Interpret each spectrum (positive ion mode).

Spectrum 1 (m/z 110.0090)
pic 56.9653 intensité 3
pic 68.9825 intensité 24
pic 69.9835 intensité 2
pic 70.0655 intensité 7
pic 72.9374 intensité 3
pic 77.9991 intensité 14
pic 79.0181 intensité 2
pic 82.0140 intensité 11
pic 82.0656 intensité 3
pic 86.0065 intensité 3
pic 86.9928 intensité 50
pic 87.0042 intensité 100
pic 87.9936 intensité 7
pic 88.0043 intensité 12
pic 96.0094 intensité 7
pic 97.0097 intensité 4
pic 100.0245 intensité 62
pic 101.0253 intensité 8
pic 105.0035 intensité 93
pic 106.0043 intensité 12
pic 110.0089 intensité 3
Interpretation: Probably not a sample metabolite as such: magnesium adduct ion, MgC3H4NO2+. Confidence 0.96. Eluted at 5 s.

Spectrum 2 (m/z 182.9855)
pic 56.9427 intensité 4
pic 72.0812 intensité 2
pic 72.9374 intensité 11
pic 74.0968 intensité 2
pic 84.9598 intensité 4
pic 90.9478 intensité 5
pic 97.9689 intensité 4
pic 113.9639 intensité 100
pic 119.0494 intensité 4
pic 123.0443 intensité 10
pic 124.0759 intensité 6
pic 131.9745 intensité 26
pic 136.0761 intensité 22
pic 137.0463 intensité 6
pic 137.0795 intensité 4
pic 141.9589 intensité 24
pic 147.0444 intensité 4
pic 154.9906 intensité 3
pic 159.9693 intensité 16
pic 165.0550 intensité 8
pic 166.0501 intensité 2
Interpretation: Probably not a sample metabolite as such: iron adduct ion, FeC5H7N2O2+. Confidence 0.77. Eluted at 29 s.

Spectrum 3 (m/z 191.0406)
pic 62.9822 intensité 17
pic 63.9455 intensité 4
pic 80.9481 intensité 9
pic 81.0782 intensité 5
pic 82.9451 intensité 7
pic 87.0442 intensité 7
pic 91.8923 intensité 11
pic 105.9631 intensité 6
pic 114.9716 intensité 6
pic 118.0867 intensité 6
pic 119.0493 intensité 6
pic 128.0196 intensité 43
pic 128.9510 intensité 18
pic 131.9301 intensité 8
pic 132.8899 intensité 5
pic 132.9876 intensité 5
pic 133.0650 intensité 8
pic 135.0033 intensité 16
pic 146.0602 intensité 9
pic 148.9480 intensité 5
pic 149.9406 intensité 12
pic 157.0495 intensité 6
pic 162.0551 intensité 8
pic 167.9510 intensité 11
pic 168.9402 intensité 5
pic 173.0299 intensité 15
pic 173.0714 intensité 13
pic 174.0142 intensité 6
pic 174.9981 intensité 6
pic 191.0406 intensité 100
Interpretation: Neutral losses: NH3 to 174.0142, H2O to 173.0299. No confident formula. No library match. Eluted at 30 s.

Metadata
Species: Homo sapiens
Mass spectrometer: Q Exactive
Material: serum
Dataset: U19 T1000 Serum Untargeted Metabolomics
